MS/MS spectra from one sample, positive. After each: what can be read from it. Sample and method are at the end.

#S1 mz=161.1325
(55.054 8)[C4H7+]  (78.930 52)  (79.054 12)[C6H7+ (loss of C6H10)]  (91.054 29)[C7H7+ (loss of C5H10)]  (96.941 19)  (105.070 75)[C8H9+ (loss of C4H8)]  (119.085 100)[C9H11+ (loss of C3H6)]  (119.957 8)
(133.101 10)[C10H13+ (loss of C2H4)]  (146.084 19)
Assignment: Tentative composition C12H17+. tR 12.0 min.
Structure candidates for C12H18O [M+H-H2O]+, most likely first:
1-ethenyl-2-methyl-5-prop-1-en-2-ylcyclohex-2-en-1-ol, C=CC1(O)CC(C(=C)C)CC=C1C (10%)
CC1(C)C2CC=C(C3(O)CC3)C1C2 (10%)
3-(6,6-dimethyl-2-bicyclo[3.1.1]hept-2-enyl)prop-2-en-1-ol, CC1(C)C2CC=C(C=CCO)C1C2 (3%)
none of these (77%)

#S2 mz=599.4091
(119.085 16)[C9H11+]  (121.101 15)[C9H13+]  (133.101 15)[C10H13+]  (147.080 26)[C10H11O+]  (157.101 15)[C12H13+]  (165.091 92)[C10H13O2+]  (203.143 45)[C14H19O+]  (221.154 100)[C14H21O2+]
(247.170 22)[C16H23O2+]  (287.202 21)
Assignment: Tentative composition C40H55O4+. tR 11.7 min.

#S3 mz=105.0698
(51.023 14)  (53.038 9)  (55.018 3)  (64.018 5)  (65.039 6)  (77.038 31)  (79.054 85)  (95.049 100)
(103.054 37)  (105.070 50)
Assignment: Ion formula C8H9+; adduct and structure open. tR 12.0 min.

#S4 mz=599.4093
(95.085 24)[C7H11+]  (121.101 19)[C9H13+]  (147.080 34)[C10H11O+]  (157.101 17)[C12H13+]  (165.091 100)[C10H13O2+]  (166.094 32)  (203.143 31)[C14H19O+]  (221.154 94)[C14H21O2+]
(222.157 45)  (287.200 17)[C19H27O2+]
Assignment: Tentative composition C40H55O4+. tR 11.8 min.

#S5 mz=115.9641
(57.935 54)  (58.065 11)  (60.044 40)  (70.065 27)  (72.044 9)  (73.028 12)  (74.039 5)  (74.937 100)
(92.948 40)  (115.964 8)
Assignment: Probably not a sample metabolite as such: nickel adduct ion, NiC2H4NO+. tR 12.0 min.

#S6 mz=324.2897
(67.054 7)[C5H7+]  (69.070 9)[C5H9+]  (70.065 6)[C4H8N+]  (72.080 61)[C4H10N+]  (81.069 14)[C6H9+]  (86.096 6)[C5H12N+]  (95.085 12)[C7H11+]  (98.060 57)[C5H8NO+]
(109.101 6)[C8H13+]  (306.279 100)[C20H36NO+ (loss of H2O)]
Assignment: Tentatively the lipid FA 16:1;O amide of pyrrolidine (C20H37NO2, [M+H]+). tR 11.7 min.

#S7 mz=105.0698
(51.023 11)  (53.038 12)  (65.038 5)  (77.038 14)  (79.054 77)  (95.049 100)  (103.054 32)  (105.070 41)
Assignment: Ion formula C8H9+; adduct and structure open. tR 11.8 min.

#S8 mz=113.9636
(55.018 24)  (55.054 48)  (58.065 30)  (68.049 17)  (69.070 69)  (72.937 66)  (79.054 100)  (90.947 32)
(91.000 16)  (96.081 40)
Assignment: Not annotated. tR 11.9 min.

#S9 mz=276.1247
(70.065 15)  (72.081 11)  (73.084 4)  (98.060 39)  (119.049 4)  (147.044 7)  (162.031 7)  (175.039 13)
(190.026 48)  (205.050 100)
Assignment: Small ions: 98.060 C5H8NO+, 72.081 C4H10N+, 70.065 C4H8N+. tR 12.1 min.

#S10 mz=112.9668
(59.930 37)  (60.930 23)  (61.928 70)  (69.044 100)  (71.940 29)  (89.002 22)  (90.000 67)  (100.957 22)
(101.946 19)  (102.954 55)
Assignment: Likely inorganic or metal-containing ion. tR 12.0 min.

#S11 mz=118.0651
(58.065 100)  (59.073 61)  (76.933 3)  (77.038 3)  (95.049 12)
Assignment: Ion formula C8H8N+; adduct and structure open. tR 11.9 min.

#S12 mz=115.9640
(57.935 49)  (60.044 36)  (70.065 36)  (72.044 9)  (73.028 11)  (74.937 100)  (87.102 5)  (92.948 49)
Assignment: Probably not a sample metabolite as such: nickel adduct ion, NiC2H4NO+. tR 11.7 min.

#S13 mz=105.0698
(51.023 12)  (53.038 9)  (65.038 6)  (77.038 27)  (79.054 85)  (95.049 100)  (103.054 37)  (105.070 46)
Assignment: Ion formula C8H9+; adduct and structure open. tR 11.9 min.

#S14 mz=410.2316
(70.065 24)[C4H8N+]  (72.081 59)[C4H10N+]  (93.070 21)[C7H9+]  (98.060 100)[C5H8NO+]  (165.055 40)[C9H9O3+]  (205.050 18)[C11H9O4+]  (215.071 33)[C13H11O3+]  (225.091 16)[C15H13O2+]
(283.131 33)[C16H20NaO3+]  (410.232 82)[C23H33NNaO4+ (precursor)]
Assignment: Ion C23H33NNaO4+, likely [M+Na]+ of C23H33NO4; structure open. This ion alone may not settle the call. tR 11.9 min.

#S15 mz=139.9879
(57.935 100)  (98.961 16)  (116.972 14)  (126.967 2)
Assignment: Likely inorganic or metal-containing ion. tR 11.7 min.

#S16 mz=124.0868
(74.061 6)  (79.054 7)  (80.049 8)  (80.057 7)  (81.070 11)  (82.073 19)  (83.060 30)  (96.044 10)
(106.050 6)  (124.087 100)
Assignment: Ion formula C6H10N3+; adduct and structure open. tR 11.9 min.

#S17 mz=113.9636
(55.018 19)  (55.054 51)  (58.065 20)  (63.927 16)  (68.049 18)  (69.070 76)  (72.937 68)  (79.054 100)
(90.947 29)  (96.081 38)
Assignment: Unknown. tR 11.9 min.

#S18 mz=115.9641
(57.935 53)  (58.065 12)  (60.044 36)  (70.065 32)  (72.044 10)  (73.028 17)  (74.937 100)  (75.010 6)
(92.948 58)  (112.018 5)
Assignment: Probably not a sample metabolite as such: nickel adduct ion, NiC2H4NO+. tR 12.0 min.

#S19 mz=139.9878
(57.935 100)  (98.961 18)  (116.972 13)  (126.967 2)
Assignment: Likely inorganic or metal-containing ion. tR 11.8 min.

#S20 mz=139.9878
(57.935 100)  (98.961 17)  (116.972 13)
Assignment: Likely inorganic or metal-containing ion. tR 12.0 min.

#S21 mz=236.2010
(56.049 35)[C3H6N+]  (57.070 31)[C4H9+]  (67.054 32)[C5H7+]  (69.070 100)[C5H9+]  (81.033 35)[C5H5O+]  (81.070 38)[C6H9+]  (84.081 49)[C5H10N+]  (86.096 77)[C5H12N+]
(95.049 28)[C6H7O+]  (112.076 80)[C6H10NO+]
Assignment: Tentatively the lipid FA 10:2 amide of piperidine (C15H25NO, [M+H]+). tR 12.0 min.

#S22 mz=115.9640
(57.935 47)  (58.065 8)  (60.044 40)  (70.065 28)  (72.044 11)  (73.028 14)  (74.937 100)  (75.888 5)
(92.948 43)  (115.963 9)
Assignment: Probably not a sample metabolite as such: nickel adduct ion, NiC2H4NO+. tR 11.9 min.

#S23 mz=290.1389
(69.070 25)[C5H9+]  (70.065 10)[C4H8N+]  (72.081 38)[C4H10N+]  (98.060 100)[C5H8NO+]  (114.091 8)[C6H12NO+]  (165.055 7)[C9H9O3+]  (179.034 20)[C9H7O4+]  (190.026 6)
(205.050 10)[C11H9O4+ (loss of C5H11N)]  (207.055 6)
Assignment: Tentative composition C16H20NO4+. tR 11.8 min.

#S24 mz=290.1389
(69.070 14)[C5H9+]  (84.081 8)[C5H10N+]  (112.075 20)[C6H10NO+]  (147.044 3)  (162.031 4)  (165.055 2)  (175.039 8)[C10H7O3+]  (190.026 36)[C10H6O4+•]
(205.050 100)[C11H9O4+ (loss of C5H11N)]
Assignment: Tentatively COc1cc2c(cc1C=CC(=O)N1CCCCC1)OCO2 or a related isomer (C16H19NO4, [M+H]+). tR 12.0 min.
Structure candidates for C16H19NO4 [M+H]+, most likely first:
COc1cc2c(cc1C=CC(=O)N1CCCCC1)OCO2 (40%)
COc1cc(C=CC(=O)N2CCCCC2)cc2c1OCO2 (4%)
none of these (56%)

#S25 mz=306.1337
(70.065 11)[C4H8N+]  (71.073 2)  (72.081 5)[C4H10N+]  (86.096 3)  (98.060 31)[C5H8NO+]  (177.055 3)  (192.042 11)[C10H8O4+•]  (205.050 4)[C11H9O4+]
(220.037 89)[C11H8O5+•]  (235.060 100)[C12H11O5+ (loss of C4H9N)]
Assignment: Tentatively COc1c(C=CC(=O)N2CCCC2)cc2c(c1OC)OCO2 or a related isomer (C16H19NO5, [M+H]+). tR 11.7 min.
Structure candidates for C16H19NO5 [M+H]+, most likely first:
COc1c(C=CC(=O)N2CCCC2)cc2c(c1OC)OCO2 (29%)
COc1cc(C=CC(=O)N2CCCC2)c(OC)c2c1OCO2 (29%)
none of these (42%)

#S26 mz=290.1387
(69.070 13)[C5H9+]  (84.081 8)[C5H10N+]  (112.076 21)[C6H10NO+]  (147.044 4)  (162.031 4)  (175.039 8)[C10H7O3+]  (190.026 36)[C10H6O4+•]  (205.050 100)[C11H9O4+ (loss of C5H11N)]
Assignment: Tentatively COc1cc2c(cc1C=CC(=O)N1CCCCC1)OCO2 or a related isomer (C16H19NO4, [M+H]+). tR 11.9 min.
Structure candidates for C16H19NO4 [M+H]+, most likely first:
COc1cc2c(cc1C=CC(=O)N1CCCCC1)OCO2 (40%)
COc1cc(C=CC(=O)N2CCCCC2)cc2c1OCO2 (4%)
none of these (56%)

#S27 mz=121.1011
(55.054 25)[C4H7+ (loss of C5H6)]  (67.054 8)[C5H7+ (loss of C4H6)]  (77.038 20)[C6H5+ (loss of C3H8)]  (79.054 85)[C6H7+ (loss of C3H6)]  (81.070 12)[C6H9+ (loss of C3H4)]  (91.054 77)[C7H7+ (loss of C2H6)]  (93.070 44)[C7H9+ (loss of C2H4)]  (95.049 100)
(103.054 31)  (105.070 57)[C8H9+ (loss of CH4)]
Assignment: Ion formula C9H13+; adduct and structure open. tR 11.9 min.

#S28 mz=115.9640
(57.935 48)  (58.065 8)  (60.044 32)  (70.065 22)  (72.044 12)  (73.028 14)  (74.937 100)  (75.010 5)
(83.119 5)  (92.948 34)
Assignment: Probably not a sample metabolite as such: nickel adduct ion, NiC2H4NO+. tR 11.8 min.

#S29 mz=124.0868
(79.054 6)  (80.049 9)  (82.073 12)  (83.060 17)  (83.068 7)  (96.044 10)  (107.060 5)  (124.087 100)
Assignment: Ion formula C6H10N3+; adduct and structure open. tR 12.0 min.

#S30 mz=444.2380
(72.080 27)[C4H10N+]  (93.070 15)[C7H9+]  (98.060 54)[C5H8NO+]  (107.085 14)[C8H11+]  (135.117 20)[C10H15+]  (142.086 19)[C7H12NO2+]  (159.116 7)[C12H15+]  (167.034 13)[C8H7O4+]
(216.138 100)[C14H18NO+]  (258.185 39)[C17H24NO+]
Assignment: Tentative composition C25H34NO6+. This ion alone may not settle the call. tR 11.7 min.

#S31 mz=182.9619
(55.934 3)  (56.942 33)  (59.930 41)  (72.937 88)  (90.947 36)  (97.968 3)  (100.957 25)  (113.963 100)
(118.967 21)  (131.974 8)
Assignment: Likely inorganic or metal-containing ion. tR 12.0 min.

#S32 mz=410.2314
(70.065 16)[C4H8N+]  (72.081 11)[C4H10N+]  (93.070 5)[C7H9+]  (98.060 100)[C5H8NO+]  (135.118 5)[C10H15+]  (159.118 6)  (165.056 8)  (205.051 6)
(276.126 3)  (311.166 3)
Assignment: Ion C23H33NNaO4+, likely [M+Na]+ of C23H33NO4; structure open. Class: Benzodioxoles. This ion alone may not settle the call. tR 11.8 min.

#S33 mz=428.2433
(70.065 26)[C4H8N+]  (72.081 25)[C4H10N+]  (98.060 100)[C5H8NO+]  (133.101 6)[C10H13+]  (159.117 7)[C12H15+]  (165.054 12)[C9H9O3+]  (205.049 22)[C11H9O4+]  (216.138 61)[C14H18NO+]
(258.185 27)[C17H24NO+]  (311.164 11)[C20H23O3+]
Assignment: Tentative composition C25H34NO5+. tR 12.0 min.

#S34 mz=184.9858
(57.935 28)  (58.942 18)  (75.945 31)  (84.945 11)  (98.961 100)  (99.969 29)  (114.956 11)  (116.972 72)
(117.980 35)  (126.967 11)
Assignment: Likely inorganic or metal-containing ion. tR 12.1 min.

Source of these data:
Organism or sample type: Piper
Mass spectrometer: Orbitrap ID-X
Preparation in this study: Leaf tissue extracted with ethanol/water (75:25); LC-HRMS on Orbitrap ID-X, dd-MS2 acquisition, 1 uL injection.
Study design: Twenty-seven Piper species were profiled by untargeted LC-HRMS to survey their chemistry, especially alkaloids. Leaf extracts were analysed in data-dependent acquisition mode. Each run is a different species.
Sample: method: LC-HRMS Orbitrap ID-X, dd-MS2, 1 uL injection; material: leaf; extract: ethanol/water 75:25
Title: Piper Plants LC-HRMS Screening
Tags: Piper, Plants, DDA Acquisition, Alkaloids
